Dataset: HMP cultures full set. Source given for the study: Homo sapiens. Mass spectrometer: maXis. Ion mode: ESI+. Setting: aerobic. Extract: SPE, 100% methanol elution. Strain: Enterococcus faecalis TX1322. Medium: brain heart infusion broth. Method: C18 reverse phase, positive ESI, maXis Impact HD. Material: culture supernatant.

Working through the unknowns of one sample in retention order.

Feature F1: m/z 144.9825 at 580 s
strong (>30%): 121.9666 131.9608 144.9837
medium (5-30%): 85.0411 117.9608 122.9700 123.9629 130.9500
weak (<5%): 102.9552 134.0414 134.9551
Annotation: Likely inorganic or metal-containing ion. Confidence 0.80.

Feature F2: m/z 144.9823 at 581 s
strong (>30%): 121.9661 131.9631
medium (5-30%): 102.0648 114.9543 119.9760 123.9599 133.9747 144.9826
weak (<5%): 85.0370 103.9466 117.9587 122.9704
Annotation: Likely inorganic or metal-containing ion. Confidence 0.80.

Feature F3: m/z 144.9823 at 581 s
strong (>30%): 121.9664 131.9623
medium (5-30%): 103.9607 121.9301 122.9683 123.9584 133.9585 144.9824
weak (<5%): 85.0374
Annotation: Likely inorganic or metal-containing ion. Confidence 0.80.

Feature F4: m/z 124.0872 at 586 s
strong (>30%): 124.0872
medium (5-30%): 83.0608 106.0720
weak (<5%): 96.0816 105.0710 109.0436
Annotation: The ion is C6H10N3+.

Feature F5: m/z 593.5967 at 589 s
strong (>30%): 310.3109 [C20H40NO+] 327.3351 [C20H43N2O+] 593.5954 [C38H77N2O2+ precursor]
medium (5-30%): 309.3296 311.3140 312.3163
weak (<5%): 107.9667 158.9655 175.9480 184.8874 222.9775 258.8922 299.2998 328.3382 338.3399 390.8943 530.3692 590.0582 591.2860
Annotation: [M+H]+ of C38H76N2O2; a weak lead is CCCCCCCCCCCCCCCCCC(=O)NCCNC(=O)CCCCCCCCCCCCCCCCC or something close to it. Likely class: Fatty Acyls. This scan alone may not settle the call. Confidence 0.61.
Structure candidates for C38H76N2O2 [M+H]+, most likely first: CCCCCCCCCCCCCCCCCC(=O)NCCNC(=O)CCCCCCCCCCCCCCCCC: 0.61; something else: 0.39

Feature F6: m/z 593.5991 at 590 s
strong (>30%): 310.3103 [C20H40NO+] 593.6022 [C38H77N2O2+ precursor]
medium (5-30%): 309.3312 311.3163 327.3390
weak (<5%): 120.0082 123.0991 163.0675 183.0620 258.1419 299.3026 310.1230 310.2563 312.3095 328.3349 329.3410 337.1064 353.1122 357.1578 434.3915 440.9569 548.9551
Annotation: [M+H]+ of C38H76N2O2; a weak lead is CCCCCCCCCCCCCCCCCC(=O)NCCNC(=O)CCCCCCCCCCCCCCCCC or something close to it. Likely class: Fatty Acyls. This scan alone may not settle the call. Confidence 0.61.
Structure candidates for C38H76N2O2 [M+H]+, most likely first: CCCCCCCCCCCCCCCCCC(=O)NCCNC(=O)CCCCCCCCCCCCCCCCC: 0.61; something else: 0.39

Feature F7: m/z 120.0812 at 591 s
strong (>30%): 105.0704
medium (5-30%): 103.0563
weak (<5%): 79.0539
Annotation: The ion is C8H10N+.

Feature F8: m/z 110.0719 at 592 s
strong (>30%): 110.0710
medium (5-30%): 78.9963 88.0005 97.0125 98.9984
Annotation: The ion is C5H8N3+. This scan alone may not settle the call.

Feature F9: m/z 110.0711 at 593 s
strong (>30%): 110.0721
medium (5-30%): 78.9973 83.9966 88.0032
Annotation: Ion C5H8N3+, likely [M+H]+ of C5H7N3; structure open.

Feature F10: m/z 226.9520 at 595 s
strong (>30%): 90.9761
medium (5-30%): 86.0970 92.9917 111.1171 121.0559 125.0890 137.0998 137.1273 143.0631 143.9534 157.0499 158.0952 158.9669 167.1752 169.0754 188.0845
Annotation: Probably not a sample metabolite as such: salt cluster ion, C3HO4F3Na3+. This scan alone may not settle the call. Confidence 0.95.

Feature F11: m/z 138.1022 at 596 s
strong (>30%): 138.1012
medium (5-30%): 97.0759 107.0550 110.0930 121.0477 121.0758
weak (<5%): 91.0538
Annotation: The ion is C7H12N3+. This scan alone may not settle the call.

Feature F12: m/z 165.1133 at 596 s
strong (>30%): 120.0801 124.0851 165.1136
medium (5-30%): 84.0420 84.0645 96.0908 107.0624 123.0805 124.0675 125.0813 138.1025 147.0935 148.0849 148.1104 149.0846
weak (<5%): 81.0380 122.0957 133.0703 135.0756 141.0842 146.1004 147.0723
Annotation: The ion is C8H13N4+.

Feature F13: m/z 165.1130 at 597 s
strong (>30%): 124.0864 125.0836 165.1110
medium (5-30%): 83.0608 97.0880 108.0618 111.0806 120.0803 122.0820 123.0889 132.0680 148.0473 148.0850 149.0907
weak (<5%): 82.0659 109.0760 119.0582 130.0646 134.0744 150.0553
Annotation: Precursor loses NH3 to 148.0850, 3 H2O to 111.0806. Low-mass fragments fit 120.0803 C8H10N+, 109.0760 C6H9N2+, 83.0608 C4H7N2+, 82.0659 C5H8N+. Commonly read as 120.0803 (phenylalanine immonium), though other structures fit. No formula scored well. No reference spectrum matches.

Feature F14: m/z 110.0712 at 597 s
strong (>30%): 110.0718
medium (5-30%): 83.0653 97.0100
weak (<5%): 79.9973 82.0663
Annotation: Ion C5H8N3+, likely [M+H]+ of C5H7N3; structure open.

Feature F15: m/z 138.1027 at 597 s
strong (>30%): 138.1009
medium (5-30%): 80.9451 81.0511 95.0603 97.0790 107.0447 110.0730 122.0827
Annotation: Best ion formula, uncertain: C7H12N3+.

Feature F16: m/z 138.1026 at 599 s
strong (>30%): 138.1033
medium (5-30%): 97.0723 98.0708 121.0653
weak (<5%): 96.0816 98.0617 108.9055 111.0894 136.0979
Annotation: Best ion formula, uncertain: C7H12N3+.

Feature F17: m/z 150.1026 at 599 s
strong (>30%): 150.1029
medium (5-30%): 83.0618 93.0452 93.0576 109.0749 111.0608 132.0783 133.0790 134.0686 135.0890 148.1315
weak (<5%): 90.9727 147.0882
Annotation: Best ion formula, uncertain: C8H12N3+.

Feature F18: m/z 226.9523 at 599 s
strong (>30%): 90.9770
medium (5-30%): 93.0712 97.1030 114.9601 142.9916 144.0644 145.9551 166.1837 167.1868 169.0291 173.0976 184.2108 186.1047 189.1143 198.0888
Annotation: Probably not a sample metabolite as such: salt cluster ion, C3HO4F3Na3+. This scan alone may not settle the call. Confidence 0.95.

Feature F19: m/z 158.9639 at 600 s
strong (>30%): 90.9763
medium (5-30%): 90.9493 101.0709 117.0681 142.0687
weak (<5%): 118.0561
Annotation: Probably not a sample metabolite as such: salt cluster ion, C2H2O4Na3+. This scan alone may not settle the call. Confidence 0.94.

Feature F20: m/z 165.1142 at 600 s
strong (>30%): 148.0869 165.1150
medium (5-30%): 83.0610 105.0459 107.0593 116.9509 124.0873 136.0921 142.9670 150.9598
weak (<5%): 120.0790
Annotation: Possibly a dimer of the ion at 83.0610. Precursor loses NH3 to 148.0869. Tentative formulas, best first: C8H13N4+, score 0.65. If C8H13N4+: assigned ions: 148.0869 C8H10N3+, 124.0873 C6H10N3+, 107.0593 C6H7N2+, 83.0610 C4H7N2+. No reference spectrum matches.
